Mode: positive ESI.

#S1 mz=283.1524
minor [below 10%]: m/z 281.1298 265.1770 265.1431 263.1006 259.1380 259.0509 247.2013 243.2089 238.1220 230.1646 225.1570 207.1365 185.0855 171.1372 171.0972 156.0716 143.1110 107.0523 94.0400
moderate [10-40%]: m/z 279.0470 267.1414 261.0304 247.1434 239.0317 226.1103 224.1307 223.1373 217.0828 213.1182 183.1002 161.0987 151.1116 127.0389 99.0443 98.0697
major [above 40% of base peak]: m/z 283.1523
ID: Ion formula probably C15H23O5+. A better scan would help confirm this. Retention time: 3.1 min.

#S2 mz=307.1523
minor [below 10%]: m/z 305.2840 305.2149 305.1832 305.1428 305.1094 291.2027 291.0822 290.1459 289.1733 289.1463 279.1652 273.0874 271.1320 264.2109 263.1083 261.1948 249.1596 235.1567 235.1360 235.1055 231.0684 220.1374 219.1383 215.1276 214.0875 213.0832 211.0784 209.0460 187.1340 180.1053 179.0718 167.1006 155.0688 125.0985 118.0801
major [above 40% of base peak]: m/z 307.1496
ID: Ion formula probably C15H24NaO5+. A better scan would help confirm this. Retention time: 3.1 min.

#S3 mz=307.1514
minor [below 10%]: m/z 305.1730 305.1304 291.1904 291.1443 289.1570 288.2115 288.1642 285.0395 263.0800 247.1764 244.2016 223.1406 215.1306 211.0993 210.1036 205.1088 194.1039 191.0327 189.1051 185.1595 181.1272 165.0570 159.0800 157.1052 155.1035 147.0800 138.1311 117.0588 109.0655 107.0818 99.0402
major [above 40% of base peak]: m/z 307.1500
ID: Ion formula probably C15H24NaO5+. A better scan would help confirm this. Retention time: 3.1 min.

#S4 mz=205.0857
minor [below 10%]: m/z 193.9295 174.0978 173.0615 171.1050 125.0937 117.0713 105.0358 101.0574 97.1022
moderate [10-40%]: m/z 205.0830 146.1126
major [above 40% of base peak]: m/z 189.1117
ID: The ion is C12H13O3+. A better scan would help confirm this. Much of the strong signal is not assigned to this ion. Retention time: 3.1 min.

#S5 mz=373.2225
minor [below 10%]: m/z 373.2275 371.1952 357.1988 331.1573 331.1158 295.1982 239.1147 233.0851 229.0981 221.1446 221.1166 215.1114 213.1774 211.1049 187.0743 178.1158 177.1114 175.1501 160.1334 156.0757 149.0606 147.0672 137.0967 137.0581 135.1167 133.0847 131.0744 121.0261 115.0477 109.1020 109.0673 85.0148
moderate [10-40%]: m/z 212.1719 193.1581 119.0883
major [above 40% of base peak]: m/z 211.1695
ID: Ion C19H33O7+, likely [M+H]+ of C19H32O7; structure open. Estimated probability 0.87. Retention time: 3.1 min.
Assigned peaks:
109.1020 C8H13+
133.0847 C6H13O3+
135.1167 C10H15+
149.0606 C9H9O2+
177.1114 C8H17O4+
193.1581 C13H21O+
211.1695 C13H23O2+

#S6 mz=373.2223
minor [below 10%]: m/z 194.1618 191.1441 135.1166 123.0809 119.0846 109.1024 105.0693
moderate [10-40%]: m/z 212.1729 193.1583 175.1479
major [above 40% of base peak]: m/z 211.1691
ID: [M+H]+ of C19H32O7; a weak lead is CC1=C(CCC(C)OC2OC(CO)C(O)C(O)C2O)C(C)(C)CC(=O)C1 or something close to it. Estimated probability 0.55. Retention time: 3.1 min.
Assigned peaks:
135.1166 C10H15+
175.1479 C13H19+
193.1583 C13H21O+
211.1691 C13H23O2+
Candidates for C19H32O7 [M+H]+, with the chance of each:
CC1=C(CCC(C)OC2OC(CO)C(O)C(O)C2O)C(C)(C)CC(=O)C1: 0.55
none of these: 0.45

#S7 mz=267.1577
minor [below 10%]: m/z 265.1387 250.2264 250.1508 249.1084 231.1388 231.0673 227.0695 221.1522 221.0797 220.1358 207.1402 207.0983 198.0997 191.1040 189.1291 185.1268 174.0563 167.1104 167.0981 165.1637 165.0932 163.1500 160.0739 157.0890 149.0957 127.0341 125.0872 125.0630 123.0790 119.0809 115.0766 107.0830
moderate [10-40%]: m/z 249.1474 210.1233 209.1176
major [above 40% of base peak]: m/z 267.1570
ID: Ion formula probably C15H23O4+. Estimated probability 0.87. Retention time: 3.1 min.
Assigned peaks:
149.0957 C10H13O+
165.1637 C12H21+
209.1176 C12H17O3+ (C3H6O lost)
221.1522 C14H21O2+ (CH2O2 lost)
231.1388 C15H19O2+ (2 H2O lost)
249.1474 C15H21O3+ (H2O lost)
267.1570 precursor

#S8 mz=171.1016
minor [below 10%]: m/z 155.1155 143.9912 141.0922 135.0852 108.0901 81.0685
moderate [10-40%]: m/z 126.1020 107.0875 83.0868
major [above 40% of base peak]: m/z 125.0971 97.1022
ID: The ion is C9H15O3+. A better scan would help confirm this. Estimated probability 0.98. Retention time: 3.1 min.
Assigned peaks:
81.0685 C6H9+ (C3H6O3 lost)
97.1022 C7H13+ (C2H2O3 lost)
125.0971 C8H13O+ (CH2O2 lost)

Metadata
Sample origin: Homo sapiens
Acquired on: maXis
Preparation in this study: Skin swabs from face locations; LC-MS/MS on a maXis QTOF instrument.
Sample metadata: treatment: Colgate facial cleanser; time: day 1, 4 hours after first use; material: facial skin swab
Dataset: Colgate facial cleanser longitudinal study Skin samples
